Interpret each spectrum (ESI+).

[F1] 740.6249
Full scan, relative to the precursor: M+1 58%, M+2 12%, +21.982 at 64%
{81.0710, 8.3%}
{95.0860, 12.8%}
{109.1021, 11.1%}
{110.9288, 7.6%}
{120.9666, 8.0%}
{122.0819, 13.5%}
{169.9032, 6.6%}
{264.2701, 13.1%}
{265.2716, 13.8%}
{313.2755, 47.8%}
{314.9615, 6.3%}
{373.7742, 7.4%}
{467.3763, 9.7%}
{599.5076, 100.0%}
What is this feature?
Ranked ion formulas (unconfirmed): C47H82NO5+, score 0.17. Low-mass fragments fit 122.0819 C4H12NO3+, 109.1021 C8H13+, 95.0860 C7H11+, 81.0710 C6H9+. Observed at 11.7 min. CE 25.

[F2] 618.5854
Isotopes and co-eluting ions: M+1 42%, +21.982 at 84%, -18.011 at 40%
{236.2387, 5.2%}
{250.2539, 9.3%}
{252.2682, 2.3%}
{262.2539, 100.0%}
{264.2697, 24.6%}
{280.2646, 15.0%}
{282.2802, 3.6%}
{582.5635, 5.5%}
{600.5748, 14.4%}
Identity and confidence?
The ion is C40H76NO3+. Observed at 11.7 min. CE 25.

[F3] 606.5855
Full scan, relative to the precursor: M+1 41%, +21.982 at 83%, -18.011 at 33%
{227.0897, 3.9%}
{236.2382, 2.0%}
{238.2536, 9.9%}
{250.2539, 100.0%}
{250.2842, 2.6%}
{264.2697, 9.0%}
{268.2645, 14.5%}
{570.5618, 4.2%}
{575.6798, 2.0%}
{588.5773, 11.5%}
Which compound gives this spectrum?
The ion is C39H76NO3+. Observed at 12.2 min. CE 25.

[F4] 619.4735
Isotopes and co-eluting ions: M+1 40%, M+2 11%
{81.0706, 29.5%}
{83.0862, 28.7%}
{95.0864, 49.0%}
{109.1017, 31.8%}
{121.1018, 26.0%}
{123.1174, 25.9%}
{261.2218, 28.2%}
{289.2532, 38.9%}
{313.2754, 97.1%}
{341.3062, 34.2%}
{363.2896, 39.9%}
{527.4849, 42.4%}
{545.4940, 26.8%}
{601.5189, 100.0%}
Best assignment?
The ion is C36H68KO5+. Another ion of the same compound would help confirm this. Estimated probability 0.90. Observed at 11.9 min. CE 25.
Annotated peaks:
527.4849 = C36H63O2+ loss of H5KO3
313.2754 = C19H37O3+
123.1174 = C9H15+
109.1017 = C8H13+
95.0864 = C7H11+
83.0862 = C6H11+
81.0706 = C6H9+

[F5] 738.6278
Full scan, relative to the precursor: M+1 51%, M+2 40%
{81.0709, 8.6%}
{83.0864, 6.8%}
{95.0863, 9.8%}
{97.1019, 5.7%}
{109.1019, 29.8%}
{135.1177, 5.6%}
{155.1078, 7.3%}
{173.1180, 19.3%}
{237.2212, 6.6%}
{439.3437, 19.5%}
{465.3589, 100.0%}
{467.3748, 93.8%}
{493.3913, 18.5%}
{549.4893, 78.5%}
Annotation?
Tentative composition C44H84NO7+. Observed at 12.1 min. CE 25.

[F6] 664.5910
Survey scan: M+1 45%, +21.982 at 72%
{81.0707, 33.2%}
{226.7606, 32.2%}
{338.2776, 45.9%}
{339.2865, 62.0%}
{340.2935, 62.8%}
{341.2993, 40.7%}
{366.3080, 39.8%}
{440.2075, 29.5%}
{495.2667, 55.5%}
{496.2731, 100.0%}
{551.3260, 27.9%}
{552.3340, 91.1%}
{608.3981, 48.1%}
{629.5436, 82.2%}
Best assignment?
Tentative composition C41H78NO5+. Some main peaks are unassigned, so the spectrum may be mixed. Observed at 11.8 min. CE 25.

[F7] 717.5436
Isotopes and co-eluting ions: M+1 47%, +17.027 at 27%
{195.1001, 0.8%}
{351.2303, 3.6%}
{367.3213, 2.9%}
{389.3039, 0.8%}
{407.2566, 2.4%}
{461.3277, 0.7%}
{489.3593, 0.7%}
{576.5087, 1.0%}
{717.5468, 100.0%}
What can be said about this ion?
The ion is C45H74NaO5+. Another ion of the same compound would help confirm this. Observed at 12.0 min. CE 25.

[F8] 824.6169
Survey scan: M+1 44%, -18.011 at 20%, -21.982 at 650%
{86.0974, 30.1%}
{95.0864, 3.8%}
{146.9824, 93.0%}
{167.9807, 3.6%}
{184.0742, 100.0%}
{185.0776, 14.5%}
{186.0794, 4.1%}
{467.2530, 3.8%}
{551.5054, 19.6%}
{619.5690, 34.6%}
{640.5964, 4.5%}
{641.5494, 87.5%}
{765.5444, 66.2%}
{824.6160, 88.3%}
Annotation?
Tentative composition C45H88NNaO8P+. Estimated probability 0.83. Observed at 11.9 min. CE 25.
Annotated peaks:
824.6160 = C45H88NNaO8P+ precursor
765.5444 = C42H79NaO8P+ loss of C3H9N
551.5054 = C33H68NaO4+
146.9824 = C2H5NaO4P+
86.0974 = C5H12N+

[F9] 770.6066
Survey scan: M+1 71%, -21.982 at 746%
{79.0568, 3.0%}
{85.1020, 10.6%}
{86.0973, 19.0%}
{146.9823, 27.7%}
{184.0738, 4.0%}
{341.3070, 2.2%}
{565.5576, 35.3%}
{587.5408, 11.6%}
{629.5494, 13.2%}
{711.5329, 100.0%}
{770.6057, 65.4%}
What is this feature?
Probably PC O-34:0, C42H86NO7P, as [M+Na]+. Another ion of the same compound would help confirm this. Estimated probability 0.90. Observed at 12.0 min. CE 25.
Annotated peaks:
770.6057 = C42H86NNaO7P+ precursor
711.5329 = C39H77NaO7P+ loss of C3H9N
587.5408 = C37H72NaO3+
146.9823 = C2H5NaO4P+
86.0973 = C5H12N+
85.1020 = C6H13+

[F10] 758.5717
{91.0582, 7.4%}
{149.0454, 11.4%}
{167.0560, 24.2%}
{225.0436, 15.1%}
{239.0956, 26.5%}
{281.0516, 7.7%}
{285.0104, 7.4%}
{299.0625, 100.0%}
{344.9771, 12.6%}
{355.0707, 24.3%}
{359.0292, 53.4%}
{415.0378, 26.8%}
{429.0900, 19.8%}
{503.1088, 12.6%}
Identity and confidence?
Tentative composition C42H81NO8P+. A better scan would help confirm this. The spectrum may be mixed. Observed at 12.2 min. CE 25.

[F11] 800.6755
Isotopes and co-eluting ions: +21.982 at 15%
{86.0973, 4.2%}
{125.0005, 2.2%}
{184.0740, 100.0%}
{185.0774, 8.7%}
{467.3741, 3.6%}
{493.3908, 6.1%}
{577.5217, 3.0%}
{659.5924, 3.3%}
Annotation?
Lipid SM 41:2;O2 (C46H91N2O6P, [M+H]+); chains and positions are not fixed. The selected precursor is its M+1 isotope peak. Estimated probability 0.93. Observed at 12.2 min. CE 25.

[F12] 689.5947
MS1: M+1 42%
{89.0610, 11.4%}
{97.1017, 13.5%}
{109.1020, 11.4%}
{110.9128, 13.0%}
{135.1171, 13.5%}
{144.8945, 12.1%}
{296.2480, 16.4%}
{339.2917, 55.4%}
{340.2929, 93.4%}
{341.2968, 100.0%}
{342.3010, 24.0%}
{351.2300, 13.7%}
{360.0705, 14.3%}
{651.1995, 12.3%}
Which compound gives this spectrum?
Tentative composition C43H78NO5+. The selected precursor is its M+1 isotope peak. Observed at 11.7 min. CE 25.

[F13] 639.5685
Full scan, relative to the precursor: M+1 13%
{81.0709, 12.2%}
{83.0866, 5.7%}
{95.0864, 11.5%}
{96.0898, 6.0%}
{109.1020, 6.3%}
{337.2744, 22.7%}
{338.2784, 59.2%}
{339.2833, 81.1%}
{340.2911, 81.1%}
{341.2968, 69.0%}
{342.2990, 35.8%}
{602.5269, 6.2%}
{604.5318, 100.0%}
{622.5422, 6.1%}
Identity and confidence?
Losses from the precursor: H2O + NH3 to 604.5318. Low-mass fragments fit 109.1020 C8H13+, 95.0864 C7H11+, 83.0866 C6H11+, 81.0709 C6H9+. Observed at 11.6 min. CE 25.

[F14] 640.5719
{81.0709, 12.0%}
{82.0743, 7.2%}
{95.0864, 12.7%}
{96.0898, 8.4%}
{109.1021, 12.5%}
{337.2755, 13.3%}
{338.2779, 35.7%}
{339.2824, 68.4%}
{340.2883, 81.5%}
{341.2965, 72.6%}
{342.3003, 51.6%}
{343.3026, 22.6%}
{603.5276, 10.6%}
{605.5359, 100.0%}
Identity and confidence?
Losses from the precursor: H2O + NH3 to 605.5359. Low-mass fragments fit 109.1021 C8H13+, 95.0864 C7H11+, 81.0709 C6H9+. Observed at 11.7 min. CE 25.

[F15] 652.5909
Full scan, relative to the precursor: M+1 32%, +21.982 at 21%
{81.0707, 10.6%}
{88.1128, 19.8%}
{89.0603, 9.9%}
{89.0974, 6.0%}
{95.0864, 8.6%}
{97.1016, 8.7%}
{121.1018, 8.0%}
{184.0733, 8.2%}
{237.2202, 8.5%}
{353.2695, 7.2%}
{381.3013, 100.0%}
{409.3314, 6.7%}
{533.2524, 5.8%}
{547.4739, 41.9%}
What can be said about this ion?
Tentative composition C40H78NO5+. Observed at 12.0 min. CE 25.

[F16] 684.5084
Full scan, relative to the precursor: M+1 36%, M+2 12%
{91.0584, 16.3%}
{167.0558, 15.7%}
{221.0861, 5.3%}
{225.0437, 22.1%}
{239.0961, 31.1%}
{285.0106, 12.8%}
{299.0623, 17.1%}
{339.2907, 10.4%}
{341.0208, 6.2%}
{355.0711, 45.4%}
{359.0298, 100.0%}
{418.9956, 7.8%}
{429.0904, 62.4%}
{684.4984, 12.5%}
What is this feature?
Reads as siloxane background ion. Estimated probability 0.95. Observed at 11.9 min. CE 25.

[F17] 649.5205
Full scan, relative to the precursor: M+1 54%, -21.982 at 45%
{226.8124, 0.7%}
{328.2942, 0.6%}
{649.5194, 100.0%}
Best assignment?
Tentative composition C41H70NaO4+. Another ion of the same compound would help confirm this. Observed at 12.0 min. CE 25.

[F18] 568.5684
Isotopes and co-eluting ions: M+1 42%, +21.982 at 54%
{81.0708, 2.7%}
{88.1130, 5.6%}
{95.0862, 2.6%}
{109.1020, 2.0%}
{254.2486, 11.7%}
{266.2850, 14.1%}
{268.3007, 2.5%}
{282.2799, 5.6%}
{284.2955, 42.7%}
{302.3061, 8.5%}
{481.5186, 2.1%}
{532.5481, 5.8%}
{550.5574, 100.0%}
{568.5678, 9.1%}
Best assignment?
Tentative composition C36H74NO3+. This spectrum alone may not be enough to confirm it. Observed at 12.1 min. CE 25.

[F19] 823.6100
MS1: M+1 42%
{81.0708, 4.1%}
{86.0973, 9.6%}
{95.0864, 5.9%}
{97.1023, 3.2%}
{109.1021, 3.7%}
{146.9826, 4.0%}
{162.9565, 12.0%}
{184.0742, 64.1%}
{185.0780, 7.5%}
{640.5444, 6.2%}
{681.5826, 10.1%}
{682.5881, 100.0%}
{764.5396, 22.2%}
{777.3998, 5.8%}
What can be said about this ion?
Losses from the precursor: C3H9N to 764.5396. Low-mass fragments fit 95.0864 C7H11+, 86.0973 C5H12N+. Observed at 11.5 min. CE 25.

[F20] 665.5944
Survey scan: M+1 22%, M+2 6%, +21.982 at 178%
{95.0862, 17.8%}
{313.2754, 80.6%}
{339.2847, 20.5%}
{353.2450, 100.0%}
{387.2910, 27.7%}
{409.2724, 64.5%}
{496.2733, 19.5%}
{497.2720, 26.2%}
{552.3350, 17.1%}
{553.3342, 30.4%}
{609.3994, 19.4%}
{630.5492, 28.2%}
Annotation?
Tentative composition C41H78NO5+. The selected precursor is its M+1 isotope peak. Observed at 11.8 min. CE 25.

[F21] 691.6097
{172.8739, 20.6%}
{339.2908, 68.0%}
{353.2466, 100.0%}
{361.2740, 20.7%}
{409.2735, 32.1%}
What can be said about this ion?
Tentative composition C43H80NO5+. The selected precursor is its M+1 isotope peak. The spectrum may be mixed. Observed at 11.8 min. CE 25.

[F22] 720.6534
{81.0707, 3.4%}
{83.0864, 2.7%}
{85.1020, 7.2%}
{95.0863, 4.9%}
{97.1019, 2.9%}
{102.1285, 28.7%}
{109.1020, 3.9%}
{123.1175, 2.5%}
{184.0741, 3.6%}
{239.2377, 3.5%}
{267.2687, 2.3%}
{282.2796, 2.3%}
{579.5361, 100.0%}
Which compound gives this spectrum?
Low-mass fragments fit 102.1285 C6H16N+, 85.1020 C6H13+. The spectrum may be mixed. Observed at 11.6 min. CE 25.

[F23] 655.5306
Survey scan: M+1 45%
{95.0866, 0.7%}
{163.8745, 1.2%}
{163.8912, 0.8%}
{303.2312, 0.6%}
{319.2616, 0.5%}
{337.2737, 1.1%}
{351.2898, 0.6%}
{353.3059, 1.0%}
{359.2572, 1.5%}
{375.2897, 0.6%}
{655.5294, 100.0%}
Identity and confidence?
Tentative composition C40H72NaO5+. Observed at 12.1 min. CE 25.
Annotated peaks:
655.5294 = C40H72NaO5+ precursor
375.2897 = C22H40NaO3+
359.2572 = C21H36NaO3+
353.3059 = C20H42NaO3+
351.2898 = C20H40NaO3+
337.2737 = C19H38NaO3+
303.2312 = C18H32NaO2+
95.0866 = C7H11+

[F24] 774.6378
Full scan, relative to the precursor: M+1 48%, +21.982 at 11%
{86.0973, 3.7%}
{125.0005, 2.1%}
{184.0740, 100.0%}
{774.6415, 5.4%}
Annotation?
Lipid PC O-36:1 (C44H88NO7P, [M+H]+); chains and positions are not fixed. A better scan would help confirm this. Estimated probability 0.90. Observed at 12.1 min. CE 25.
Annotated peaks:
774.6415 = C44H89NO7P+ precursor
184.0740 = C5H15NO4P+

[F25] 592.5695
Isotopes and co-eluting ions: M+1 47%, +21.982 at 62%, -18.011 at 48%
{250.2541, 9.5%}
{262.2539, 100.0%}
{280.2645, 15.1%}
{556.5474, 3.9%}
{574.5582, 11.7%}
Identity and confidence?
The ion is C38H74NO3+. Observed at 11.7 min. CE 25.

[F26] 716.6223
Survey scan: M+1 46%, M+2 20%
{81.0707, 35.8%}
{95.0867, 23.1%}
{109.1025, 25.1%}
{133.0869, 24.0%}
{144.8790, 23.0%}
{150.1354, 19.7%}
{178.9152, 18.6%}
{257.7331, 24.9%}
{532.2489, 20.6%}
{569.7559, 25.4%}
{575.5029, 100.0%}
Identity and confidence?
Low-mass fragments fit 133.0869 C6H13O3+, 109.1025 C8H13+, 95.0867 C7H11+, 81.0707 C6H9+. Observed at 12.2 min. CE 25.

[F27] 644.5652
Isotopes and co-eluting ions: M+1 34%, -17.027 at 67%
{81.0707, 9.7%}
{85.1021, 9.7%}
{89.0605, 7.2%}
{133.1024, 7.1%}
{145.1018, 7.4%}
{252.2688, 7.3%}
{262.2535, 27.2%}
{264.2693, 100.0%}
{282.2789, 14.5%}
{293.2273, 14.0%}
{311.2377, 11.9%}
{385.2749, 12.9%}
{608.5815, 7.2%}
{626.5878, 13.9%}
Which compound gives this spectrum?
Tentative composition C41H74NO4+. Another ion of the same compound would help confirm this. Observed at 12.0 min. CE 25.

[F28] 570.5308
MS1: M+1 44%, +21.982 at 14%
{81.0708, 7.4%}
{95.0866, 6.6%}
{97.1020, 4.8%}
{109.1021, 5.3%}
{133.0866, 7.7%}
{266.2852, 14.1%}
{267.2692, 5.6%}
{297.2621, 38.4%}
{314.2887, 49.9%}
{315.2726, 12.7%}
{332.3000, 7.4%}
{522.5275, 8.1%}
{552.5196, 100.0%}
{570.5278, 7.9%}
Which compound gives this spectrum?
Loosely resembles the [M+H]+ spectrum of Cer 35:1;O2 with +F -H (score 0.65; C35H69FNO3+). Low-mass fragments fit 109.1021 C8H13+, 95.0866 C7H11+, 81.0708 C6H9+. Observed at 11.5 min. CE 25.

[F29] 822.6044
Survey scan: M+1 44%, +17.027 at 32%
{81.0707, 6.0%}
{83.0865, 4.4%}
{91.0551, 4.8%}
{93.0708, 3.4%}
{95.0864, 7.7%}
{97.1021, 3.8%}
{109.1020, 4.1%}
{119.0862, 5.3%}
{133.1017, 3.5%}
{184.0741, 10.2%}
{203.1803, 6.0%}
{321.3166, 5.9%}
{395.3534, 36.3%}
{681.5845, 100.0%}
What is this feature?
The ion is C47H85NO8P+. Observed at 11.7 min. CE 25.

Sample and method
Mass spectrometer: Thermo Q Exactive Plus Orbitrap
Run type: pooled QC
Method: positive mode, reversed phase C18
Run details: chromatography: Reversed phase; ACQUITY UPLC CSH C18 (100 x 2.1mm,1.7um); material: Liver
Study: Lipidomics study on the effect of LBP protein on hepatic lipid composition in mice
